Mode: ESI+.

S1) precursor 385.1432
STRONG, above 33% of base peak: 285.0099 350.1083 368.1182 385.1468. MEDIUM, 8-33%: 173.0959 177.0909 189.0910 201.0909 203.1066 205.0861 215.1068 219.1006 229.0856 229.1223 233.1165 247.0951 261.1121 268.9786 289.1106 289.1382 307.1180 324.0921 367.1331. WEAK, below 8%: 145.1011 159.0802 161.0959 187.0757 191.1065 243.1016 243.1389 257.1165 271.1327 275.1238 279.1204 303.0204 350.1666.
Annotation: Reads as calcium adduct ion (CaC18H30O4Cl+). Confidence 0.53. RT = 4.1 min

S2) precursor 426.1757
STRONG, above 33% of base peak: 285.1127 [C17H17O4+ (loss of C3H11NO5)] 313.1073 [C18H17O5+ (loss of C2H11NO4)] 331.1175 [C18H19O6+ (loss of C2H9NO3)] 345.1334 [C19H21O6+ (loss of CH7NO3)] 363.1448 [C19H23O7+ (loss of CH5NO2)] 373.1246 391.1359 408.1703 409.1468. MEDIUM, 8-33%: 213.1275 [C15H17O+] 215.1066 [C14H15O2+] 227.1069 [C15H15O2+ (loss of C5H13NO7)] 229.1228 [C15H17O2+ (loss of C5H11NO7)] 239.1068 241.1234 243.1017 [C15H15O3+ (loss of C5H13NO6)] 257.1190 [C19H15N+•] 269.1177 [C17H17O3+ (loss of C3H11NO6)] 271.0967 271.1313 299.1278 [C18H19O4+ (loss of C2H9NO5)] 303.1232 [C17H19O5+ (loss of C3H9NO4)] 327.1230 [C19H19O5+ (loss of CH9NO4)] 330.1378 345.1704 348.1493 349.1282 [C18H21O7+ (loss of C2H7NO2)] 355.1552 359.1129 [C19H19O7+ (loss of CH9NO2)] 362.1245 [C18H20NO7+ (loss of C2H8O2)] 373.1701 376.1382 [C19H22NO7+ (loss of CH6O2)] 377.1211 391.1774 394.1502 [C19H24NO8+ (loss of CH4O)] 426.1780 [C20H28NO9+ precursor].
Annotation: Composition C20H28NO9+; not identified further. Confidence 0.99. RT = 3.6 min

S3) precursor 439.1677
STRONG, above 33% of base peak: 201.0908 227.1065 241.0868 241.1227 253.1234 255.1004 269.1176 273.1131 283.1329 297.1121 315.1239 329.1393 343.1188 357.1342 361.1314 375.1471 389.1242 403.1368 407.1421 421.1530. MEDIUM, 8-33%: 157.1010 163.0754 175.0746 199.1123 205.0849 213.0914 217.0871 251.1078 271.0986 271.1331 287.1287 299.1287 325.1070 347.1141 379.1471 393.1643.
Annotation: Precursor loses CH4O to 407.1421, C2H4O2 to 379.1471. Low-mass fragments fit 157.1010 C12H13+. RT = 3.3 min

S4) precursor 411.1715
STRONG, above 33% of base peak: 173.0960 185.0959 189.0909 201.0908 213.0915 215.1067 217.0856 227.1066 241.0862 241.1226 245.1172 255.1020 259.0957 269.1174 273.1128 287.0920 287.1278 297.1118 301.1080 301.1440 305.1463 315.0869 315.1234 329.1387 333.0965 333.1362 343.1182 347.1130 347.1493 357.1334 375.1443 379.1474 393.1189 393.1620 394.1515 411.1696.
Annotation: Reads as calcium adduct ion (CaC16H34NO6Cl+). Confidence 0.74. RT = 3.5 min

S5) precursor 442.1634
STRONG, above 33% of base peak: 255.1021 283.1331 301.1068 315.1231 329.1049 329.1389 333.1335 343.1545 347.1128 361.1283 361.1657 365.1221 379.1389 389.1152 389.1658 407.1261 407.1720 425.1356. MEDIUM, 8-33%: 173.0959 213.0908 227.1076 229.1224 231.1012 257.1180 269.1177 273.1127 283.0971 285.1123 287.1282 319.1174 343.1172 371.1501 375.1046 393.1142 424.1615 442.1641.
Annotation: Precursor loses H2O + NH3 to 407.1261. RT = 3.5 min

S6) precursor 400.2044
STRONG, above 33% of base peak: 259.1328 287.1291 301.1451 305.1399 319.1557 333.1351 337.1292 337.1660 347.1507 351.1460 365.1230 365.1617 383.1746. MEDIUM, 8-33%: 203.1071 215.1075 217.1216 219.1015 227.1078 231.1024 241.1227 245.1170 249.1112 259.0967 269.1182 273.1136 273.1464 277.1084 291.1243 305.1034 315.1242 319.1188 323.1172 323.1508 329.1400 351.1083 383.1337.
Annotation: Likely metal adduct ion. Confidence 0.68. RT = 4.0 min

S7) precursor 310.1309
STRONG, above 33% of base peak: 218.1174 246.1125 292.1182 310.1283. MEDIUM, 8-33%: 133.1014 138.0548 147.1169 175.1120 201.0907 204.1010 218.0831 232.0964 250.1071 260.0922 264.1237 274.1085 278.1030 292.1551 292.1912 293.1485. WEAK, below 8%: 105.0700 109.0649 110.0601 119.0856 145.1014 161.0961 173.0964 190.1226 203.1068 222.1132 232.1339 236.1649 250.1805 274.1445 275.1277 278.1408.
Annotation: Low-mass fragments fit 147.1169 C11H15+, 145.1014 C11H13+, 138.0548 C7H8NO2+, 133.1014 C10H13+, 119.0856 C9H11+, 110.0601 C6H8NO+, 109.0649 C7H9O+, 105.0700 C8H9+. RT = 3.3 min

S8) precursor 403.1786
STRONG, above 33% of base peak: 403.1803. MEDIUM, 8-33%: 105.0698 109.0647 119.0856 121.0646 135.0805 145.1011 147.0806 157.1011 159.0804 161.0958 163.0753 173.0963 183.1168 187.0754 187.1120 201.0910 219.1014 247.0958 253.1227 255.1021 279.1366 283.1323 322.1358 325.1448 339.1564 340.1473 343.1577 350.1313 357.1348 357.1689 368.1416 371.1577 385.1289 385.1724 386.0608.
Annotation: Composition C18H28NO9+; not identified further. What was isolated is the M+1 isotope of that ion. Confidence 0.94. RT = 3.7 min

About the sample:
Source given for the study: environmental samples
Instrument: Q Exactive
Setting: Station M
Material: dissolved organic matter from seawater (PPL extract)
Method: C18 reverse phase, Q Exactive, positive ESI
Extract: solid phase extraction (PPL), methanol
Dataset: Lab ETNP 2017 and 2018
Tags: DOM, marine metabolomes
MassIVE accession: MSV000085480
